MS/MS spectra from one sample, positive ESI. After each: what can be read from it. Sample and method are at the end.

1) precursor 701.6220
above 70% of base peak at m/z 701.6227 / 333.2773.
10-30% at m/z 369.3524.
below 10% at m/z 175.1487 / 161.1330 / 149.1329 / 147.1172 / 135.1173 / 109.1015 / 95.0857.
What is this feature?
Tentatively the lipid CE 20:1 (C47H82O2, [M+Na]+). Retention time: 29.7 min.

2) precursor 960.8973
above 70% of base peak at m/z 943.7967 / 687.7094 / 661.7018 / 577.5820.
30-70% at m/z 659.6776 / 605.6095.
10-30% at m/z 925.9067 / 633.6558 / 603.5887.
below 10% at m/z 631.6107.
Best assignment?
Best ion formula, uncertain: C61H118NO6+. Retention time: 29.5 min.

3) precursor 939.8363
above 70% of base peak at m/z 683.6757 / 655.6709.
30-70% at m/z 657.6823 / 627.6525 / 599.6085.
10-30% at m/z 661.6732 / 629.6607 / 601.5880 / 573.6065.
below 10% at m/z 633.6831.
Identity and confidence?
Best ion formula, uncertain: C59H112NaO6+. A better scan would help confirm this. Retention time: 29.6 min.

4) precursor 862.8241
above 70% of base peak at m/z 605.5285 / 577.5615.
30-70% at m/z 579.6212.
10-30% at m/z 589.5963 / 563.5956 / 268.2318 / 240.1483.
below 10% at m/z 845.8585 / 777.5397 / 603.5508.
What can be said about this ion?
Best ion formula, uncertain: C55H108NO5+. A better scan would help confirm this. Retention time: 29.3 min.

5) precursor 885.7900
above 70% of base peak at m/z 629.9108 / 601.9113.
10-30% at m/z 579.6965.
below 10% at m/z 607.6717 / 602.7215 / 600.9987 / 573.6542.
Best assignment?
The ion is C55H106NaO6+. A better scan would help confirm this. Much of the strong signal is not assigned to this ion. Retention time: 29.2 min.

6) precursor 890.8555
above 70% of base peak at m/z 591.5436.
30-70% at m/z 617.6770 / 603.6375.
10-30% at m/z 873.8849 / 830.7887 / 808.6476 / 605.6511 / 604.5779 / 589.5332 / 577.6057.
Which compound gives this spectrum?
Best ion formula, uncertain: C57H112NO5+. A better scan would help confirm this. Retention time: 29.4 min.

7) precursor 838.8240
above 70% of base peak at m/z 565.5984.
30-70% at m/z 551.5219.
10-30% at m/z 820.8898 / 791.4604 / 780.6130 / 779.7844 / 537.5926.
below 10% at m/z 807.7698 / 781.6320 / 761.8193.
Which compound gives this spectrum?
Best ion formula, uncertain: C53H108NO5+. Retention time: 29.5 min.

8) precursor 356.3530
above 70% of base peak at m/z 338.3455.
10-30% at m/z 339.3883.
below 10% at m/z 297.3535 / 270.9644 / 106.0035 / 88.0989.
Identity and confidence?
The ion is C22H46NO2+. Retention time: 29.4 min.

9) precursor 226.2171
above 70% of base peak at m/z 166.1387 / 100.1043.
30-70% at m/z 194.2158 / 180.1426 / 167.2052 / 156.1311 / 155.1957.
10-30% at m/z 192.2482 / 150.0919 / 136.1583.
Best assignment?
Best ion formula, uncertain: C14H28NO+. A better scan would help confirm this. Much of the strong signal is not assigned to this ion. Retention time: 29.3 min.

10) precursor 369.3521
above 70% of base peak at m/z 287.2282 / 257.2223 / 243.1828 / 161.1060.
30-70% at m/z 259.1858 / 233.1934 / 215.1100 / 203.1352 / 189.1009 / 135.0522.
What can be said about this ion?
The ion is C27H45+. A better scan would help confirm this. Much of the strong signal is not assigned to this ion. Retention time: 29.8 min.

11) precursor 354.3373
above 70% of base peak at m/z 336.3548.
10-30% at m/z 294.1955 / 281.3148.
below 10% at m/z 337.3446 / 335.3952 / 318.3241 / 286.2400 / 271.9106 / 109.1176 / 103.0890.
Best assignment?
Best ion formula, uncertain: C22H44NO2+. A better scan would help confirm this. Much of the strong signal is not assigned to this ion. Retention time: 29.3 min.

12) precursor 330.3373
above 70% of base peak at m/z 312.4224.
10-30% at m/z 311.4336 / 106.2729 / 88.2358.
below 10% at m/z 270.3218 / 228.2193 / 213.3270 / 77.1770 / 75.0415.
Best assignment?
The ion is C20H44NO2+. Much of the strong signal is not assigned to this ion. Retention time: 29.5 min.

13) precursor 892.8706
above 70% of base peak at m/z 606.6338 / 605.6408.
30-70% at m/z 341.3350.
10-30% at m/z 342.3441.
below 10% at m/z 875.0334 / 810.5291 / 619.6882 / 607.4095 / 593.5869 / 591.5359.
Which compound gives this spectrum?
Best ion formula, uncertain: C57H114NO5+. A better scan would help confirm this. Retention time: 29.9 min.

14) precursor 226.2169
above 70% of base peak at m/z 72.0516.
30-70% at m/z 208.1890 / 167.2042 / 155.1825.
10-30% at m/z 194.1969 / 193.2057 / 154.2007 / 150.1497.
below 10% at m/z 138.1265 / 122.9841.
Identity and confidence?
Best ion formula, uncertain: C14H28NO+. A better scan would help confirm this. Much of the strong signal is not assigned to this ion. Retention time: 29.7 min.

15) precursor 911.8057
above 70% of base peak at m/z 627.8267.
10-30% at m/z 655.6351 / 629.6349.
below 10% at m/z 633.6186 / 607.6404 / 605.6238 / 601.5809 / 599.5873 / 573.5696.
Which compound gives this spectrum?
Best ion formula, uncertain: C57H108NaO6+. A better scan would help confirm this. Much of the strong signal is not assigned to this ion. Retention time: 29.1 min.

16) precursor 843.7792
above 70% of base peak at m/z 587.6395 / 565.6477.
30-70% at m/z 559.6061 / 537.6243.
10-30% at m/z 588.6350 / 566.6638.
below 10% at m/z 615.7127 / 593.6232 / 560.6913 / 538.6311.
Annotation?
Best ion formula, uncertain: C53H104NaO5+. Another ion of the same compound would help confirm this. Retention time: 29.5 min.

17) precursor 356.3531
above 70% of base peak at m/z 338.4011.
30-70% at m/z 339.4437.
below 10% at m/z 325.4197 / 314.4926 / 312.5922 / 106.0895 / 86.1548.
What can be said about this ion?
Best ion formula, uncertain: C22H46NO2+. A better scan would help confirm this. Much of the strong signal is not assigned to this ion. Retention time: 29.6 min.

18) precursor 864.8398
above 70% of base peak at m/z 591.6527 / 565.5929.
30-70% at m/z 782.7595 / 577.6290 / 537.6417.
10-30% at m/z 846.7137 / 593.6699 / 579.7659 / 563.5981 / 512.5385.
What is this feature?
Best ion formula, uncertain: C55H110NO5+. Retention time: 29.4 min.

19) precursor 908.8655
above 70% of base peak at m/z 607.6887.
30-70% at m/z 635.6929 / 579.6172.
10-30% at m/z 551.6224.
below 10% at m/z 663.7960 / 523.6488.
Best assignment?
The ion is C57H114NO6+. Retention time: 29.6 min.

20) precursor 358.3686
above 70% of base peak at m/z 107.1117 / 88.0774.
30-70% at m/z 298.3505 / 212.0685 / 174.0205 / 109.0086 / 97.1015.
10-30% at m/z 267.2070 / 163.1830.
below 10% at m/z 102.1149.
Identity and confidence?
Best ion formula, uncertain: C22H48NO2+. Much of the strong signal is not assigned to this ion. Retention time: 29.2 min.

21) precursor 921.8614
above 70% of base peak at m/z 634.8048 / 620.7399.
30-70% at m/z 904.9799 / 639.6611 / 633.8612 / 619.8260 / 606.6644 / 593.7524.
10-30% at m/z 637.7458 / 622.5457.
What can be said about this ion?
Best ion formula, uncertain: C57H113N2O6+. Another ion of the same compound would help confirm this. Retention time: 29.2 min.

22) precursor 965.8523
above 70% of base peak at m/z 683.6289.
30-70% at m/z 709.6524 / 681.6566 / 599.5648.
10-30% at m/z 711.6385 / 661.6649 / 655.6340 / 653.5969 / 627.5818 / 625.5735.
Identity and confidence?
Best ion formula, uncertain: C61H114NaO6+. A better scan would help confirm this. Retention time: 29.5 min.

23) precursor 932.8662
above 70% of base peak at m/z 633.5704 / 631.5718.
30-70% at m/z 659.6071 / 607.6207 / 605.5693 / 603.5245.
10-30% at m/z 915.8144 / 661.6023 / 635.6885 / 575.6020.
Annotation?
The ion is C59H114NO6+. Retention time: 29.2 min.

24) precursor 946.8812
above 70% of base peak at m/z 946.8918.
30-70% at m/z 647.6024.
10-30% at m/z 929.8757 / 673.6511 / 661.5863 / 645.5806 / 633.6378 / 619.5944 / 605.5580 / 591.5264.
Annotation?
The ion is C60H116NO6+. Retention time: 29.3 min.

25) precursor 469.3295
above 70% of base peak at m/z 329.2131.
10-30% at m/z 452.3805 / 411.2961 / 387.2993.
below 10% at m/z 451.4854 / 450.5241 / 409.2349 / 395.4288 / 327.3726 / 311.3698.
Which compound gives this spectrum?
Best ion formula, uncertain: C28H46NaO4+. Retention time: 29.6 min.

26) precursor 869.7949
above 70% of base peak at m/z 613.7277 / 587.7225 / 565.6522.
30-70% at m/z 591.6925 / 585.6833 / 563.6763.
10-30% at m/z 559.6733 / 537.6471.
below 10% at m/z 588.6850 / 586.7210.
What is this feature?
Best ion formula, uncertain: C55H106NaO5+. Another ion of the same compound would help confirm this. Retention time: 29.4 min.

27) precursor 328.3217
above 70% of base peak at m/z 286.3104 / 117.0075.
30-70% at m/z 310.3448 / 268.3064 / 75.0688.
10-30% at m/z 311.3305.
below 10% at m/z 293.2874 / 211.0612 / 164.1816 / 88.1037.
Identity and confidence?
The ion is C20H42NO2+. A better scan would help confirm this. Much of the strong signal is not assigned to this ion. Retention time: 29.9 min.

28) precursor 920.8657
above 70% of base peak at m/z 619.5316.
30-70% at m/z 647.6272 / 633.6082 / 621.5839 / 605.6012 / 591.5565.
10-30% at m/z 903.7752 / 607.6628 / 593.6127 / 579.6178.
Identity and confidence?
Best ion formula, uncertain: C58H114NO6+. Retention time: 29.3 min.

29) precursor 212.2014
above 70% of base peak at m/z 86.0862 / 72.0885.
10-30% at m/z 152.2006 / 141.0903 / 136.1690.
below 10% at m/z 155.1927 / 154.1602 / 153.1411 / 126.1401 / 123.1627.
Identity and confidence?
Best ion formula, uncertain: C13H26NO+. A better scan would help confirm this. Much of the strong signal is not assigned to this ion. Retention time: 30.0 min.

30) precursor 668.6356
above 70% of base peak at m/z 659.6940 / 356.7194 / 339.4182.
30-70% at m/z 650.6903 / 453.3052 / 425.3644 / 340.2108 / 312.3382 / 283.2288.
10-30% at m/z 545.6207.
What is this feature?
Best ion formula, uncertain: C45H82NO2+. A better scan would help confirm this. Much of the strong signal is not assigned to this ion. Retention time: 29.1 min.

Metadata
Source: Homo sapiens
Instrument: LTQ Orbitrap Velos
Sample metadata: strain: HEK293T; material: cells; treatment: viral protein NSP1 plasmid; time: 48 h
Dataset: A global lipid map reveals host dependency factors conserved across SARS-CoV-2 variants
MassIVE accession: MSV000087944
